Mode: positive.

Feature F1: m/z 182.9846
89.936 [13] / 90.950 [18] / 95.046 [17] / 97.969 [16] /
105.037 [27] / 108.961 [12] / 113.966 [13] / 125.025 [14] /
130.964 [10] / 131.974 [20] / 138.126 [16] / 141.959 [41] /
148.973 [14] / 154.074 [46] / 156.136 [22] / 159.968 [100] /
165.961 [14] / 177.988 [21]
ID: Reads as inorganic or metal-containing ion. A better scan would help confirm this. Eluted at 1.1 min.

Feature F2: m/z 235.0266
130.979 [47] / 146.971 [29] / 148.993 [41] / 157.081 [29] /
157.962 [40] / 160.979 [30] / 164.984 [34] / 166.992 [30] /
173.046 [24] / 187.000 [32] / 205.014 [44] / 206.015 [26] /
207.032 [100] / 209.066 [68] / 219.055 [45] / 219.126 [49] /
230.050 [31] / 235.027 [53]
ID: Precursor loses CO to 207.032. Formula: undetermined. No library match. Eluted at 1.1 min.

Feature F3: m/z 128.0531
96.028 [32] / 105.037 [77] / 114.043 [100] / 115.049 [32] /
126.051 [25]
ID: Ion formula probably C6H10NS+. A better scan would help confirm this. Much of the strong signal is not assigned to this ion. Eluted at 1.1 min.

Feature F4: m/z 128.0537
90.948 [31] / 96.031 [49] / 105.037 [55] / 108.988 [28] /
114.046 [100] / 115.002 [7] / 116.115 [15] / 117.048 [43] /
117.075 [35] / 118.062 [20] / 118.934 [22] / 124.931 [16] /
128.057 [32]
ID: Ion formula probably C6H10NS+. A better scan would help confirm this. Much of the strong signal is not assigned to this ion. Eluted at 1.2 min.

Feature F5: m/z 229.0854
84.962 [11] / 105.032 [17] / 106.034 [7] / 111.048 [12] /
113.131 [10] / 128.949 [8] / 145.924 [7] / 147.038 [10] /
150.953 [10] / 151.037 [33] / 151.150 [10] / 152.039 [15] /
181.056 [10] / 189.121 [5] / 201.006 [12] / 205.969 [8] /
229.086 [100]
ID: Ion formula probably C14H13O3+. Much of the strong signal is not assigned to this ion. Eluted at 1.4 min.

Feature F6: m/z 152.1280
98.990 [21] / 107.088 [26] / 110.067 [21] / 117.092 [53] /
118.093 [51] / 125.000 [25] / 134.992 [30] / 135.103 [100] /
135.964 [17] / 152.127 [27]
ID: Ion formula C6H18NO3+; adduct and structure open. A better scan would help confirm this. Eluted at 1.4 min.

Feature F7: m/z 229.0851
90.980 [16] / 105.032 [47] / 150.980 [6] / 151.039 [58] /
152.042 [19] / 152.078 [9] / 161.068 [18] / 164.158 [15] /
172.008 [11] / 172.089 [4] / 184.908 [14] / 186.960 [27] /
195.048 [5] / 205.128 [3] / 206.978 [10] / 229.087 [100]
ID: Ion formula probably C14H13O3+. Eluted at 1.4 min.

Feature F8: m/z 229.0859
93.068 [8] / 101.945 [6] / 105.034 [15] C7H5O+ / 128.832 [14] /
128.952 [7] / 139.114 [9] / 141.960 [6] / 149.058 [9] C9H9O2+ loss of C5H4O /
151.038 [81] C8H7O3+ loss of C6H6 / 152.915 [3] / 152.967 [6] / 163.829 [10] /
166.102 [8] / 171.097 [10] / 186.965 [8] / 190.115 [9] /
207.138 [12] / 229.085 [100] C14H13O3+ precursor
ID: [M+H]+ of C14H12O3; a weak lead is oxybenzone, COc1ccc(C(=O)c2ccccc2)c(O)c1 or something close to it. Eluted at 1.5 min.
Chance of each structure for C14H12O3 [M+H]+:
oxybenzone, COc1ccc(C(=O)c2ccccc2)c(O)c1 44%
(2-hydroxy-5-methoxyphenyl)-phenylmethanone, COc1ccc(O)c(C(=O)c2ccccc2)c1 5%
(2,5-dihydroxy-3-methylphenyl)-phenylmethanone, Cc1cc(O)cc(C(=O)c2ccccc2)c1O 3%
other 48%

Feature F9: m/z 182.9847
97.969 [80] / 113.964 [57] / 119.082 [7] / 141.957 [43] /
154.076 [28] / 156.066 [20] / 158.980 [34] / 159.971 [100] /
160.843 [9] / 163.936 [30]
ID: Reads as inorganic or metal-containing ion. Eluted at 1.6 min.

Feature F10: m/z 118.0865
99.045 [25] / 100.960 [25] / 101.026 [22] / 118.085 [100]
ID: Ion formula probably C5H12NO2+. Eluted at 1.6 min.

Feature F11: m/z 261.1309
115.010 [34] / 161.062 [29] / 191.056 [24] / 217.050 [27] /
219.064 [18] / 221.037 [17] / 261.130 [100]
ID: Ion formula C10H22NaO6+; adduct and structure open. This ion alone may not settle the call. Eluted at 1.8 min.

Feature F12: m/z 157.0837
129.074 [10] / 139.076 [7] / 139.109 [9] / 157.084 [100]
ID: Ion formula C6H14NaO3+; adduct and structure open. This ion alone may not settle the call. Eluted at 1.9 min.

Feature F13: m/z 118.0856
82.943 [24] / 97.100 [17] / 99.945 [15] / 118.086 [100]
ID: Ion formula C5H12NO2+; adduct and structure open. A better scan would help confirm this. Eluted at 1.9 min.

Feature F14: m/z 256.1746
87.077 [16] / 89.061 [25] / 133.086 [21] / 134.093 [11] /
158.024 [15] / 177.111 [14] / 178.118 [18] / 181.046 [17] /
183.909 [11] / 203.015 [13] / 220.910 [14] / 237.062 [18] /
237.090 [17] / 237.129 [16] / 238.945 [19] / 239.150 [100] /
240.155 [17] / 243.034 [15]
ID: Ion formula C10H26NO6+; adduct and structure open. A better scan would help confirm this. Eluted at 2.0 min.

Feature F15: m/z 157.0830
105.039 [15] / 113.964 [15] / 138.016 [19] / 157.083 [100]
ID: Ion formula probably C6H14NaO3+. This ion alone may not settle the call. Eluted at 2.0 min.

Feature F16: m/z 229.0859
105.035 [8] / 106.036 [10] / 123.122 [9] / 129.053 [8] C6H9O3+ /
148.978 [5] / 149.061 [16] C9H9O2+ loss of C5H4O / 151.039 [55] C8H7O3+ loss of C6H6 / 152.046 [8] /
154.958 [8] / 160.987 [9] / 163.941 [9] / 168.070 [11] /
174.912 [9] / 207.020 [7] / 229.085 [100] C14H13O3+ precursor
ID: C14H13O3+; most likely C14H12O3 as [M+H]+. No structure assigned. Eluted at 2.0 min.
Chance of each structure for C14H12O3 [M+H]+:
oxybenzone, COc1ccc(C(=O)c2ccccc2)c(O)c1 44%
(2-hydroxy-5-methoxyphenyl)-phenylmethanone, COc1ccc(O)c(C(=O)c2ccccc2)c1 5%
other 51%

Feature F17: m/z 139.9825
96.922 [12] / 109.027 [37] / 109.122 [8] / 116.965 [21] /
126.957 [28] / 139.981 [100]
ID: Reads as inorganic or metal-containing ion. A better scan would help confirm this. Eluted at 2.0 min.

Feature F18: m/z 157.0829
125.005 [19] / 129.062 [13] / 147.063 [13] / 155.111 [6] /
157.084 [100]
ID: Ion formula probably C6H14NaO3+. This ion alone may not settle the call. Eluted at 2.0 min.

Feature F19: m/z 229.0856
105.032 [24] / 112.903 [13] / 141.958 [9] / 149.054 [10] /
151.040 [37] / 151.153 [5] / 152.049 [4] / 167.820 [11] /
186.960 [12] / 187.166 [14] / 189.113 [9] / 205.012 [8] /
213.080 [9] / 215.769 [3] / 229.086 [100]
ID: C14H13O3+; most likely C14H12O3 as [M+H]+. No structure assigned. Eluted at 2.0 min.

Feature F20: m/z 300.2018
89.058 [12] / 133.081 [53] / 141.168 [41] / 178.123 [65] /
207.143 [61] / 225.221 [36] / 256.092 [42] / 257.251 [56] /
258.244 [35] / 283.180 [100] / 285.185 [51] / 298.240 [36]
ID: Ion formula probably C12H30NO7+. A better scan would help confirm this. Much of the strong signal is not assigned to this ion. Eluted at 2.1 min.

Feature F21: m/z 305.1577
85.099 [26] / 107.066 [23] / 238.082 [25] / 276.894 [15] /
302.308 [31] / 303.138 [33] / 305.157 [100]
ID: Ion formula C12H26NaO7+; adduct and structure open. This ion alone may not settle the call. Eluted at 2.1 min.

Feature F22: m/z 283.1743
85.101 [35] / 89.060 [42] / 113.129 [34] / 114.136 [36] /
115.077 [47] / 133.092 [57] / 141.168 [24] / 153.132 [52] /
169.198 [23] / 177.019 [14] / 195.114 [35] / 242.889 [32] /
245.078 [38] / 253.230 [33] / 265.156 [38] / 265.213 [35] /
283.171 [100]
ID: Low-mass fragments fit 115.077 C6H11O2+, 89.060 C4H9O2+, 85.101 C6H13+. Formula: undetermined. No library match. Eluted at 2.2 min.

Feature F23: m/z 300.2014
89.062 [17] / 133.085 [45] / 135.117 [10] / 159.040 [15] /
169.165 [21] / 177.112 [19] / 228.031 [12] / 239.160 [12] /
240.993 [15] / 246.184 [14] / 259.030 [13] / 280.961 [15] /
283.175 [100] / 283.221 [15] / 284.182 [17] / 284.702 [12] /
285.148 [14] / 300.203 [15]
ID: Ion formula probably C12H30NO7+. This ion alone may not settle the call. Eluted at 2.2 min.

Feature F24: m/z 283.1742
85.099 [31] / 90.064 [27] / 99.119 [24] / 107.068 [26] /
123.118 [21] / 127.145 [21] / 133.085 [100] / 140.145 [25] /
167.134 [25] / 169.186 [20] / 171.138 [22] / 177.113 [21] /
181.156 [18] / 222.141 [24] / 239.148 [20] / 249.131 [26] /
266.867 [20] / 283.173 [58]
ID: Ion formula C12H27O7+; adduct and structure open. A better scan would help confirm this. Much of the strong signal is not assigned to this ion. Eluted at 2.2 min.

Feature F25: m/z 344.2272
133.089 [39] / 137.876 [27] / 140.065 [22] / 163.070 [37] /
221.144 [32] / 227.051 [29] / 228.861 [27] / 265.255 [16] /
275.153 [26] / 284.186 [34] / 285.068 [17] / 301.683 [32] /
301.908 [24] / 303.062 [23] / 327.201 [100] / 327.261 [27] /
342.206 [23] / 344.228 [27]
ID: Ion formula C14H34NO8+; adduct and structure open. A better scan would help confirm this. Much of the strong signal is not assigned to this ion. Eluted at 2.2 min.

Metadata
Study organism: Homo sapiens
Instrument: maXis
Study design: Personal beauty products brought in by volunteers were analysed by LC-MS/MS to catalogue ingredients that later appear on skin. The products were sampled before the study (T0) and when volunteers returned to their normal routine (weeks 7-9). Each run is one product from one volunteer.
Preparation in this study: Products extracted in 50:50 ethanol/water, dried, resuspended with internal standards (fluconazole, amitriptyline); UPLC C18 column, maXis Q-TOF, positive ESI, data-dependent MS/MS, m/z 80-2000.
This injection: material: personal beauty product; method: UPLC-Q-TOF maXis positive mode
Dataset: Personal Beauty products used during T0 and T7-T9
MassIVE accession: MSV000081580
